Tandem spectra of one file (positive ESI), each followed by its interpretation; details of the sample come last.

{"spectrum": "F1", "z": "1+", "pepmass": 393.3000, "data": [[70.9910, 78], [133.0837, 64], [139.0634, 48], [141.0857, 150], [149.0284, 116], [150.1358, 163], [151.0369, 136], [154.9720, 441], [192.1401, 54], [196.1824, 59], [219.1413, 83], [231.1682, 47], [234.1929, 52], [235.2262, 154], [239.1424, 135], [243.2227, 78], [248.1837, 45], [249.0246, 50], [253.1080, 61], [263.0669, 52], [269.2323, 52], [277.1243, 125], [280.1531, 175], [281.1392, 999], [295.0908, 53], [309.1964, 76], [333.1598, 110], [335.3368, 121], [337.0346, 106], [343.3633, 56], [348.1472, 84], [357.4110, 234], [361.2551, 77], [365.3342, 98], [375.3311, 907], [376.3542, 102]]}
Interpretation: Tentative composition C22H42NaO4+. Another ion of the same compound would help confirm this. RT = 2796 s

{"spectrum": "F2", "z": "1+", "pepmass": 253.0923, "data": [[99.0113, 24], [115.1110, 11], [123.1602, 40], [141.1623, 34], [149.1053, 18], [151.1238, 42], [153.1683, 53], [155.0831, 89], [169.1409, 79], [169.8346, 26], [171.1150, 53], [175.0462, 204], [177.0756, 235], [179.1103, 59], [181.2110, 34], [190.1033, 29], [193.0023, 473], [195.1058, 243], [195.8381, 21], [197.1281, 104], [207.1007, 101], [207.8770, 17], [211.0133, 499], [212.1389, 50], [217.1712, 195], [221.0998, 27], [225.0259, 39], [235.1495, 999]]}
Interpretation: Neutral losses: C6H6 to 175.0462. By mass alone: 155.0831 C7H11N2O2+. RT = 2667 s

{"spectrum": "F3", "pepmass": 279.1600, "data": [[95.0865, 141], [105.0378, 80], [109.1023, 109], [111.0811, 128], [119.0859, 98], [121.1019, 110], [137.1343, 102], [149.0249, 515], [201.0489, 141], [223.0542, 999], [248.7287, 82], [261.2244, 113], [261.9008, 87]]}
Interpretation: Tentative composition C16H23O4+. The call may need more than this one scan. RT = 2891 s

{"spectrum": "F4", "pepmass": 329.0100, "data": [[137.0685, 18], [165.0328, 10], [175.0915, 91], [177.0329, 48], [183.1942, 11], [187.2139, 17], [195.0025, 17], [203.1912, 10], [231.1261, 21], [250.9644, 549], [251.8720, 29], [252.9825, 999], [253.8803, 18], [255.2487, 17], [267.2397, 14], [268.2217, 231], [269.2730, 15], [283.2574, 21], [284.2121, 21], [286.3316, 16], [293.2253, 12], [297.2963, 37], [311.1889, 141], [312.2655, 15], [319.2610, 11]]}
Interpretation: Neutral losses: C6H6 to 250.9644. Formula candidates: C14H10NaO6S+, score 0.09. RT = 2901 s

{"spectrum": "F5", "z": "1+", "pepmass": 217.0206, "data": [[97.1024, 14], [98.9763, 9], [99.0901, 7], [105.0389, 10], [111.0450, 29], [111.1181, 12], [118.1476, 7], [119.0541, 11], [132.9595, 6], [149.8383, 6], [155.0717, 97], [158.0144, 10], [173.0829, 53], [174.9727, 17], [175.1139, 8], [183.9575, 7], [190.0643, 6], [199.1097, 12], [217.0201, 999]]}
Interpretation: No annotation. RT = 2655 s

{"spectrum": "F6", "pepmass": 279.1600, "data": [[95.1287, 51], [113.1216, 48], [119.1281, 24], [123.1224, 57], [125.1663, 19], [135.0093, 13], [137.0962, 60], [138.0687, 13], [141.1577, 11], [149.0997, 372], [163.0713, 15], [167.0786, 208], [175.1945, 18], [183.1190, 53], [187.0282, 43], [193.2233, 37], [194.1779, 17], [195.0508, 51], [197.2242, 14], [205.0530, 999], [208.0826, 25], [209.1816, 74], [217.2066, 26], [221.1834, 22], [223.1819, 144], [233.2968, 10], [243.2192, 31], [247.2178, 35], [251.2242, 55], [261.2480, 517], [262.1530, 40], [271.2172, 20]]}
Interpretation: Composition C16H23O4+; not identified further. A better scan would help confirm this. Some main peaks are unassigned, so the spectrum may be mixed. RT = 2826 s

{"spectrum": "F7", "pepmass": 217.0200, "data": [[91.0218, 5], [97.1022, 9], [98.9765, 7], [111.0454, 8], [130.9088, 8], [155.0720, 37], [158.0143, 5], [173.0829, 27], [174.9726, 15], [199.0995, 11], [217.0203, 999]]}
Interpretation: Unassigned. RT = 2861 s

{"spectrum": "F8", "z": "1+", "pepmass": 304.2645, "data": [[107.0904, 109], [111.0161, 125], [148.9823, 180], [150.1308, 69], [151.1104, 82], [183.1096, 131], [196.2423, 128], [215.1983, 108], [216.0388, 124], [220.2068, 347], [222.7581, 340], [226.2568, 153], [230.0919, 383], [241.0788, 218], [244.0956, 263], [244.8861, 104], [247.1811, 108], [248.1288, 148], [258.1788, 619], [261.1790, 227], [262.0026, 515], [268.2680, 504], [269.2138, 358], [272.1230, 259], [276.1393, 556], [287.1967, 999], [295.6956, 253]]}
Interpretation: Tentative composition C20H34NO+. Some main peaks are unassigned, so the spectrum may be mixed. RT = 2922 s

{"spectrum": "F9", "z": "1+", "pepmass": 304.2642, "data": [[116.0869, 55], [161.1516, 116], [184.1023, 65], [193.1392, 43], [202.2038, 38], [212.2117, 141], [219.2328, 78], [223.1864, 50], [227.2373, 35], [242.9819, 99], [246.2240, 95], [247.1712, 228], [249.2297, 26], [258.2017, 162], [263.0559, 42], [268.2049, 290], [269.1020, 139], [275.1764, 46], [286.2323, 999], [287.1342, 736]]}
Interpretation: Tentative composition C20H34NO+. RT = 2786 s

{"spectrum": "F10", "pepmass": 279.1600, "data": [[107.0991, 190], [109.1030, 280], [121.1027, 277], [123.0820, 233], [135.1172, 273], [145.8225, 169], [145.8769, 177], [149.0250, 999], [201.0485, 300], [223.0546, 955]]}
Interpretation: Tentatively Dibutyl phthalate, CCCCOC(=O)c1ccccc1C(=O)OCCCC or a related isomer (C16H22O4, [M+H]+). RT = 2695 s

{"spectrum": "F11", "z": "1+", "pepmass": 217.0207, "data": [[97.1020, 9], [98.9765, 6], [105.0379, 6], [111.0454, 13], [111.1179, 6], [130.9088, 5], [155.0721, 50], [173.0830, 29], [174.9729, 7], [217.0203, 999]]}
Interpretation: No confident match or formula. RT = 2792 s

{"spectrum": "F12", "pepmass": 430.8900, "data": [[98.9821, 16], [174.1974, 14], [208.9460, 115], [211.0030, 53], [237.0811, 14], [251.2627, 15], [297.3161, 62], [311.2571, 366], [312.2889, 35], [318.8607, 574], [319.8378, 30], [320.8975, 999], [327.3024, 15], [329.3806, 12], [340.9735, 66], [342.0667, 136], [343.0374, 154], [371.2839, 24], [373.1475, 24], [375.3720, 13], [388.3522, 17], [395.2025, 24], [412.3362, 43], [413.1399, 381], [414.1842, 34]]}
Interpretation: Reads as inorganic or metal-containing ion. A better scan would help confirm this. RT = 2725 s

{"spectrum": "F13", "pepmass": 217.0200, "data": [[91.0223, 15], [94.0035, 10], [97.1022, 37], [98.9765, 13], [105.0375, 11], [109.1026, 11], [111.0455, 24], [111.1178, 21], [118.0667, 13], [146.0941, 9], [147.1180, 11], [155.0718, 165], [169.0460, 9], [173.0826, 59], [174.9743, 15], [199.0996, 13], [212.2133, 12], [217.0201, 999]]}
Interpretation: Unassigned. RT = 2731 s

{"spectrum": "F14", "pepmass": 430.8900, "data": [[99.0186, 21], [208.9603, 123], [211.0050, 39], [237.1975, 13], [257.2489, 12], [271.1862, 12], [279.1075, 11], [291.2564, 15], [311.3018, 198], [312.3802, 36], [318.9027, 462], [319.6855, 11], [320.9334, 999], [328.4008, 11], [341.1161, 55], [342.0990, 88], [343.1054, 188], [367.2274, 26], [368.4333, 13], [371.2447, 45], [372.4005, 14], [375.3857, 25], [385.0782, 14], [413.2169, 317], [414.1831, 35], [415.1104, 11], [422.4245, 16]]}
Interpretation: Reads as inorganic or metal-containing ion. A better scan would help confirm this. RT = 2654 s

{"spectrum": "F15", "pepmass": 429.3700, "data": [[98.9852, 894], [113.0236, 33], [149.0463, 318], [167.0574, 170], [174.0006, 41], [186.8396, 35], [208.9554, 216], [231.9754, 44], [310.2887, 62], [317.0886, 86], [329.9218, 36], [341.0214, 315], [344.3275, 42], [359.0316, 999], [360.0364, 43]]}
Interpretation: Reads as siloxane background ion. RT = 2925 s

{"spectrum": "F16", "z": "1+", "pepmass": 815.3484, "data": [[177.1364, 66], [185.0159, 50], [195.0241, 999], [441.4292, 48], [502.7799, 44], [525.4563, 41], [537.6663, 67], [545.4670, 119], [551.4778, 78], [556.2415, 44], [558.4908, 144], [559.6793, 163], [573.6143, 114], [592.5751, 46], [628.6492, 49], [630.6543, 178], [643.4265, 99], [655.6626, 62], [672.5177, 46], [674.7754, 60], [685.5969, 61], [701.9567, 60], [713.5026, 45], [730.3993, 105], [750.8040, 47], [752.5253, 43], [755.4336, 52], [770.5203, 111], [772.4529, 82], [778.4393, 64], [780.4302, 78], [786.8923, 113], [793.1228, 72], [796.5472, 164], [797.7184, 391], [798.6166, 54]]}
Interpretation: Tentative composition C40H56NaO16+. RT = 2850 s

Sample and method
Organism: Mus musculus
MS platform: LTQ Orbitrap Velos
Preparation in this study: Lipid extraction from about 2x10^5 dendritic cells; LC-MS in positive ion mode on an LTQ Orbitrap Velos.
Run details: method: lipidomics, positive mode, LTQ Orbitrap Velos; treatment: West Nile virus wild type (WNV-NY); time: 8 h; material: dendritic cells
Data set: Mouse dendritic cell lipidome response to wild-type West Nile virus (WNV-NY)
Tags: omics, proteomics, West Nile virus
